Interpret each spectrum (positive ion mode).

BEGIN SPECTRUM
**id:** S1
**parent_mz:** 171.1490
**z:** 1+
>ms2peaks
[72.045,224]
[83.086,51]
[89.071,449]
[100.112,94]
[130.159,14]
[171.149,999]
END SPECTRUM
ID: C9H19N2O+; most likely C9H18N2O as [M+H]+. No structure assigned. Estimated probability 0.89. RT 13.8 min.
Peak assignments: 72.045 C3H6NO+; 83.086 C6H11+; 89.071 C3H9N2O+; 100.112 C6H14N+; 171.149 precursor
Ranked candidates for C9H18N2O [M+H]+: 0.28 3-Cyclohexyl-1,1-dimethylurea, CN(C)C(=O)NC1CCCCC1; 0.72 not listed

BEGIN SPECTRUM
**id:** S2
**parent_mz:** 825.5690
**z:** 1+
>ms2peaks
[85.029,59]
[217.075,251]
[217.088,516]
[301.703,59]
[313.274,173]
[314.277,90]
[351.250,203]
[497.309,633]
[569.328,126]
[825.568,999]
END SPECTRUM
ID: No confident match or formula. RT 13.8 min.

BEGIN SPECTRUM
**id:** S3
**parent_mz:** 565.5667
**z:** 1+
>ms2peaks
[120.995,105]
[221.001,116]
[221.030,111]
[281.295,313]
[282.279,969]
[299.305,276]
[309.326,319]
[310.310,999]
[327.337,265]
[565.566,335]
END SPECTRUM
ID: Likely N-[2-(hexadecanoylamino)ethyl]octadecanamide, CCCCCCCCCCCCCCCCCC(=O)NCCNC(=O)CCCCCCCCCCCCCCC or a close isomer (C36H72N2O2, [M+H]+). Estimated probability 0.72. RT 13.8 min.
Peak assignments: 281.295 C18H37N2+; 282.279 C18H36NO+; 299.305 C18H39N2O+; 310.310 C20H40NO+; 327.337 C20H43N2O+; 565.566 precursor
Ranked candidates for C36H72N2O2 [M+H]+: 0.72 N-[2-(hexadecanoylamino)ethyl]octadecanamide, CCCCCCCCCCCCCCCCCC(=O)NCCNC(=O)CCCCCCCCCCCCCCC; 0.28 not listed

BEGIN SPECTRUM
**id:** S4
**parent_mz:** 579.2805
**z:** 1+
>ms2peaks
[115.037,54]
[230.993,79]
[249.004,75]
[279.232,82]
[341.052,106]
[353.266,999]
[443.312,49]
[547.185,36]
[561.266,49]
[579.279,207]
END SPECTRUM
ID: Likely the lipid SQMG 16:0 (C25H48O11S, [M+Na]+). Estimated probability 0.70. RT 13.8 min.
Peak assignments: 115.037 C3H8NaO3+; 279.232 C18H31O2+; 341.052 C9H18NaO10S+; 353.266 C19H38NaO4+; 579.279 precursor

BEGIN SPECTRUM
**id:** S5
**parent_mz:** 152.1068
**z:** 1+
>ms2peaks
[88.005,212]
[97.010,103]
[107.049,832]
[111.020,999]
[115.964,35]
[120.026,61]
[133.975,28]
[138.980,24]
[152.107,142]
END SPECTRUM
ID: Ion formula probably C9H14NO+. Some main peaks are unassigned, so the spectrum may be mixed. RT 13.9 min.

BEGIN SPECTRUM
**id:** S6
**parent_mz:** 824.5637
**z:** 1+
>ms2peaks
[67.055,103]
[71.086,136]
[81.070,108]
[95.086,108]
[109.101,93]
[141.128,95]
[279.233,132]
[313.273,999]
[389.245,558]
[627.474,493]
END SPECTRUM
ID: No annotation. RT 13.9 min.

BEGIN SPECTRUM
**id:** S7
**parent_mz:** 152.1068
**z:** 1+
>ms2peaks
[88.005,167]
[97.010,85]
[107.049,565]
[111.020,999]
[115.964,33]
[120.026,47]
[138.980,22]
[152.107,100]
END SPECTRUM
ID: Ion formula probably C9H14NO+. Some main peaks are unassigned, so the spectrum may be mixed. RT 13.7 min.

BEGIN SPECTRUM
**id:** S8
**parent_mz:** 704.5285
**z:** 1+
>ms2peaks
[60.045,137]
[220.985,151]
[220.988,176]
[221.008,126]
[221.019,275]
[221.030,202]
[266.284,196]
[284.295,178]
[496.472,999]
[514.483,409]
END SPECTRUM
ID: C38H74NO10+; most likely C38H73NO10 as [M+H]+. No structure assigned. This scan alone may not settle the call. Estimated probability 0.80. RT 13.8 min.
Peak assignments: 60.045 C2H6NO+; 221.030 C7H9O8+; 284.295 C18H38NO+; 496.472 C31H62NO3+; 514.483 C31H64NO4+
Ranked candidates for C38H73NO10 [M+H]+: 0.35 Alpha-Galactouronosylceramide II, CCCCCCCCCCCCCCCC(O)C(COC1OC(C(=O)O)C(O)C(O)C1O)NC(=O)C(O)CCCCCCCCCCCC; 0.65 not listed

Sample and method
Study organism: Synechococcus and Environmental
Acquired on: Q-Exactive HF
Study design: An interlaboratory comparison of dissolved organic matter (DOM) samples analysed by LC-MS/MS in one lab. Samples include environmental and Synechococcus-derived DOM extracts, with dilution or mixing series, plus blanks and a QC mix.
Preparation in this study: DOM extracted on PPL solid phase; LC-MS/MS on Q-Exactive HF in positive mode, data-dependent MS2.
Sample metadata: method: Q-Exactive HF, positive mode, MS2
Title: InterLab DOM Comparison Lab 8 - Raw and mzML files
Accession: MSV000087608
